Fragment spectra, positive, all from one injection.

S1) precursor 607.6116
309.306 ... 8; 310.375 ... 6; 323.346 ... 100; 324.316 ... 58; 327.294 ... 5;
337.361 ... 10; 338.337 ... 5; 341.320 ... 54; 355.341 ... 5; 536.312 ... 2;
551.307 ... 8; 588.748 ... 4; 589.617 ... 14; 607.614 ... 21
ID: Ion formula C39H79N2O2+; adduct and structure open. This scan alone may not settle the call. Some main peaks are unassigned, so the spectrum may be mixed. Observed at 24.2 min.

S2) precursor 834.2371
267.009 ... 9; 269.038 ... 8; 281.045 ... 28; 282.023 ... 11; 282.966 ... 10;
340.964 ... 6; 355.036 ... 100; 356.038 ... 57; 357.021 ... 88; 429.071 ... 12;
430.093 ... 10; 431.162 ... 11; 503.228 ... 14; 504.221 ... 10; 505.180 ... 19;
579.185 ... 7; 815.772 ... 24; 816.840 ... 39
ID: Reads as siloxane background ion. This scan alone may not settle the call. Confidence 0.93. Observed at 23.8 min.

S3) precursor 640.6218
95.085 ... 3; 109.101 ... 2; 252.268 ... 4 <C17H34N+>; 264.268 ... 39 <C18H34N+>; 265.252 ... 14 <C18H33O+>;
282.279 ... 60 <C18H36NO+>; 300.289 ... 62 <C18H38NO2+>; 318.300 ... 24 <C18H40NO3+>; 340.357 ... 18 <C22H46NO+>; 398.399 ... 2;
454.461 ... 2; 604.602 ... 22 <C40H78NO2+>; 622.612 ... 100 <C40H80NO3+>
ID: Probably Cer 40:0;O3, C40H81NO4, as [M+H]+. Confidence 0.77. Observed at 24.2 min.

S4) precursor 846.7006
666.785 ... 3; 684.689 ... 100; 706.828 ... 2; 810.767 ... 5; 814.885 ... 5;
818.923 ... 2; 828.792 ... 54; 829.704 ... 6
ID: Best ion formula, uncertain: C48H96NO10+. This scan alone may not settle the call. Observed at 24.1 min.

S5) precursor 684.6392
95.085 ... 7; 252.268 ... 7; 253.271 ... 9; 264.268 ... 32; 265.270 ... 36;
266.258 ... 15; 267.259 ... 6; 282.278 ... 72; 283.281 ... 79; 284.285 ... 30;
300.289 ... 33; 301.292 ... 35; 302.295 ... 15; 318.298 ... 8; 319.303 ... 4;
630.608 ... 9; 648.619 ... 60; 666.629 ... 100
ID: Best ion formula, uncertain: C42H84NO5+. What was isolated is the M+2 isotope of that ion. Observed at 23.8 min.

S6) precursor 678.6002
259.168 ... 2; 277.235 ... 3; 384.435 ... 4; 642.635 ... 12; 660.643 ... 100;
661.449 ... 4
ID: Best ion formula, uncertain: C42H80NO5+. This scan alone may not settle the call. Some main peaks are unassigned, so the spectrum may be mixed. Observed at 24.4 min.

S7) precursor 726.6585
95.085 ... 18 <C7H11+>; 97.101 ... 8 <C7H13+>; 109.101 ... 13 <C8H13+>; 119.085 ... 8 <C9H11+>; 121.101 ... 10 <C9H13+>;
123.117 ... 9 <C9H15+>; 133.101 ... 10 <C10H13+>; 245.226 ... 17 <C18H29+>; 250.253 ... 12 <C17H32N+>; 262.252 ... 100 <C18H32N+>;
263.236 ... 22 <C18H31O+>; 280.263 ... 97 <C18H34NO+>; 298.273 ... 44 <C18H36NO2+>; 338.268 ... 10 <C20H36NO3+>; 654.617 ... 8 <C44H80NO2+>;
672.628 ... 30 <C44H82NO3+>; 690.638 ... 53 <C44H84NO4+>; 708.649 ... 65 <C44H86NO5+>
ID: A weak lead: Cer 44:1;O5, C44H87NO6, [M+H]+. Confidence 0.69. Observed at 24.5 min.

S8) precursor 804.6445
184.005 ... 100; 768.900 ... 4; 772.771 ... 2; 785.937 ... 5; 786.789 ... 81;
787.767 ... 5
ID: Best ion formula, uncertain: C45H91NO8P+. Observed at 23.8 min.

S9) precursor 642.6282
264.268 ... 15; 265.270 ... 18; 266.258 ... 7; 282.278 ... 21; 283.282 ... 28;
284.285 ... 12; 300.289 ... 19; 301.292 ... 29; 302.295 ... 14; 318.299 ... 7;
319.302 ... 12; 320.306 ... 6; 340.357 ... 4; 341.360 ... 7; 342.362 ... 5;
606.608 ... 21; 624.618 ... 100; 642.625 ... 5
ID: Ion formula C40H82NO4+; adduct and structure open. What was isolated is the M+2 isotope of that ion. Observed at 24.2 min.

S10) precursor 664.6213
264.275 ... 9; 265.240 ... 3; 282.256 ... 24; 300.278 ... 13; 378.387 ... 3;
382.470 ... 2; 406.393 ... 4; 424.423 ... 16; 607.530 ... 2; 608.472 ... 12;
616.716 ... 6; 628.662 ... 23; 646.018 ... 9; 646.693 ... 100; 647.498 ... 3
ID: Ion formula C42H82NO4+; adduct and structure open. This scan alone may not settle the call. Some main peaks are unassigned, so the spectrum may be mixed. Observed at 23.9 min.

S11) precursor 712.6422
95.085 ... 12 <C7H11+>; 97.101 ... 7 <C7H13+>; 109.101 ... 10 <C8H13+>; 119.085 ... 8 <C9H11+>; 121.101 ... 7 <C9H13+>;
133.101 ... 9 <C10H13+>; 245.226 ... 17 <C18H29+>; 250.252 ... 11 <C17H32N+>; 262.252 ... 86 <C18H32N+>; 263.236 ... 23 <C18H31O+>;
280.262 ... 90 <C18H34NO+>; 298.273 ... 48 <C18H36NO2+>; 316.284 ... 10 <C18H38NO3+>; 338.268 ... 10 <C20H36NO3+>; 378.372 ... 8 <C25H48NO+>;
658.612 ... 30 <C43H80NO3+>; 676.622 ... 64 <C43H82NO4+>; 694.633 ... 100 <C43H84NO5+>
ID: A weak lead: Cer 43:1;O5, C43H85NO6, [M+H]+. Confidence 0.79. Observed at 24.1 min.

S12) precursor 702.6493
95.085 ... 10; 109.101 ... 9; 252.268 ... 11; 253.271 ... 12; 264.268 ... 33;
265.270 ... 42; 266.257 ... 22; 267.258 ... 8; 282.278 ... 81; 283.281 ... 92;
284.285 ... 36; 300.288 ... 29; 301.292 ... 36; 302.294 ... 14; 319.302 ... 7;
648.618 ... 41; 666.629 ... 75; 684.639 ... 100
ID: Best ion formula, uncertain: C42H86NO6+. What was isolated is the M+2 isotope of that ion. Observed at 24.2 min.

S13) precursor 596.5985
95.085 ... 2; 256.263 ... 2; 266.284 ... 8 <C18H36N+>; 272.294 ... 4 <C17H38NO+>; 284.294 ... 24 <C18H38NO+>;
294.315 ... 10 <C20H40N+>; 300.325 ... 9 <C19H42NO+>; 302.304 ... 3; 312.325 ... 26 <C20H42NO+>; 328.357 ... 9 <C21H46NO+>;
330.336 ... 4; 340.356 ... 2; 356.388 ... 4 <C23H50NO+>; 560.575 ... 7 <C38H74NO+>; 578.585 ... 100 <C38H76NO2+>
ID: Probably Cer 38:0;O2, C38H77NO3, as [M+H]+. Confidence 0.76. Observed at 24.2 min.

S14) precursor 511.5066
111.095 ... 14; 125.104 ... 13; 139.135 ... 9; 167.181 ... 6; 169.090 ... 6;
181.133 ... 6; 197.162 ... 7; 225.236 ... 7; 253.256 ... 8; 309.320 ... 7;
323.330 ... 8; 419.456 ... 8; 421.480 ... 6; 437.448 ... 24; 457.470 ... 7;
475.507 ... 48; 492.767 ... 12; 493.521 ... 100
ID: Ion formula C33H67O3+; adduct and structure open. This scan alone may not settle the call. Observed at 24.1 min.

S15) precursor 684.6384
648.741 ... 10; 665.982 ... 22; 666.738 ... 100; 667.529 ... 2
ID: Best ion formula, uncertain: C42H84NO5+. What was isolated is the M+2 isotope of that ion. Observed at 24.5 min.

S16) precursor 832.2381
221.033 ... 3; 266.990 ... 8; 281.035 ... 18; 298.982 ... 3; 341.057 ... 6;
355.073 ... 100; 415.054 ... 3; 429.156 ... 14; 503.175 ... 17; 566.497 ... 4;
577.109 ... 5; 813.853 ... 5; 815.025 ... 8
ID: Reads as siloxane background ion. This scan alone may not settle the call. Confidence 0.93. Observed at 23.8 min.

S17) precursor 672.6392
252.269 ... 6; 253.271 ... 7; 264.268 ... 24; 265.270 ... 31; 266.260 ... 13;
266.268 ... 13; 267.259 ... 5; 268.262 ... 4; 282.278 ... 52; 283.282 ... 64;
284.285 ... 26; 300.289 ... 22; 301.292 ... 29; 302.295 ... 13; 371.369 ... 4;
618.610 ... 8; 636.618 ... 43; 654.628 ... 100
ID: Best ion formula, uncertain: C41H84NO5+. What was isolated is the M+2 isotope of that ion. Observed at 24.5 min.

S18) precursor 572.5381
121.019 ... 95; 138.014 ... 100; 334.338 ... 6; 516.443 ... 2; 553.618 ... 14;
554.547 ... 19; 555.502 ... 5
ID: Ion formula C38H70NO2+; adduct and structure open. This scan alone may not settle the call. Some main peaks are unassigned, so the spectrum may be mixed. Observed at 23.8 min.

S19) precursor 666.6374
95.085 ... 3; 97.101 ... 3; 109.101 ... 2; 252.268 ... 5 <C17H34N+>; 264.268 ... 41 <C18H34N+>;
265.252 ... 14 <C18H33O+>; 270.278 ... 2; 282.278 ... 61 <C18H36NO+>; 300.289 ... 62 <C18H38NO2+>; 318.299 ... 24 <C18H40NO3+>;
349.346 ... 6 <C24H45O+>; 366.372 ... 2; 408.383 ... 3; 612.607 ... 2; 630.618 ... 21 <C42H80NO2+>;
648.627 ... 100 <C42H82NO3+>; 666.633 ... 9 <C42H84NO4+ (precursor)>
ID: A weak lead: Cer 42:1;O3, C42H83NO4, [M+H]+. Confidence 0.58. Observed at 24.2 min.

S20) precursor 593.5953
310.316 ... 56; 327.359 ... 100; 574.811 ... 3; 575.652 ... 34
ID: Likely formula C38H76N2O2 ([M+H]+, ion C38H77N2O2+). Some main peaks are unassigned, so the spectrum may be mixed. Observed at 24.2 min.

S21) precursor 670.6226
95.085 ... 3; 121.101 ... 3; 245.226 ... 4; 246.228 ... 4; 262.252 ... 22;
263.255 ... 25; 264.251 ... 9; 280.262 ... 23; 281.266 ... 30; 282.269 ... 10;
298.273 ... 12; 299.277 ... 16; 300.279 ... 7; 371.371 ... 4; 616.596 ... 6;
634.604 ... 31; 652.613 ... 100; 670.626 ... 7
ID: Ion formula C41H82NO5+; adduct and structure open. What was isolated is the M+2 isotope of that ion. Observed at 23.9 min.

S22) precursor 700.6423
95.085 ... 7 <C7H11+>; 97.101 ... 4; 109.101 ... 6 <C8H13+>; 121.101 ... 4; 123.116 ... 4;
252.268 ... 17 <C17H34N+>; 264.268 ... 47 <C18H34N+>; 265.252 ... 23 <C18H33O+>; 282.278 ... 100 <C18H36NO+>; 300.289 ... 37 <C18H38NO2+>;
318.299 ... 4 <C18H40NO3+>; 340.284 ... 7 <C20H38NO3+>; 364.356 ... 4; 365.340 ... 4; 628.600 ... 4;
646.612 ... 20 <C42H80NO3+>; 664.622 ... 33 <C42H82NO4+>; 682.632 ... 36 <C42H84NO5+>
ID: Likely formula C42H85NO6 ([M+H]+, ion C42H86NO6+). Class: Sphingolipids. Confidence 0.96. Observed at 24.3 min.

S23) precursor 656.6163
252.268 ... 11 <C17H34N+>; 264.268 ... 45 <C18H34N+>; 265.252 ... 19 <C18H33O+>; 270.278 ... 4; 282.278 ... 100 <C18H36NO+>;
300.289 ... 45 <C18H38NO2+>; 318.299 ... 6 <C18H40NO3+>; 356.351 ... 6 <C22H46NO2+>; 602.586 ... 5 <C40H76NO2+>; 620.596 ... 31 <C40H78NO3+>;
638.606 ... 56 <C40H80NO4+>
ID: A weak lead: Cer 40:0;O4, C40H81NO5, [M+H]+. Confidence 0.55. Observed at 24.1 min.

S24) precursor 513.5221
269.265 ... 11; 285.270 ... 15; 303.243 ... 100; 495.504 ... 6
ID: Ion formula C33H69O3+; adduct and structure open. This scan alone may not settle the call. Some main peaks are unassigned, so the spectrum may be mixed. Observed at 24.3 min.

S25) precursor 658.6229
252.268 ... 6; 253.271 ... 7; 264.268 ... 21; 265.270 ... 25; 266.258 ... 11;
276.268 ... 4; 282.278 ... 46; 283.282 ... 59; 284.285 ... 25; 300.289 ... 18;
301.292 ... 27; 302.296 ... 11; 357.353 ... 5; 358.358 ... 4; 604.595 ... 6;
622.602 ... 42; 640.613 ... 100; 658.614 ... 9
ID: Best ion formula, uncertain: C40H82NO5+. What was isolated is the M+2 isotope of that ion. Observed at 24.0 min.

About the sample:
Source given for the study: soil microbial community
Mass spectrometer: LTQ Orbitrap Velos Pro
Study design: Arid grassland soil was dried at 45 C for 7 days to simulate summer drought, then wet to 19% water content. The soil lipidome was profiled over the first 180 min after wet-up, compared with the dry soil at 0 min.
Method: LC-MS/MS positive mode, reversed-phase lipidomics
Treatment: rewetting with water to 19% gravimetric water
Material: arid grassland soil
Time: 20 min after wet-up
Project: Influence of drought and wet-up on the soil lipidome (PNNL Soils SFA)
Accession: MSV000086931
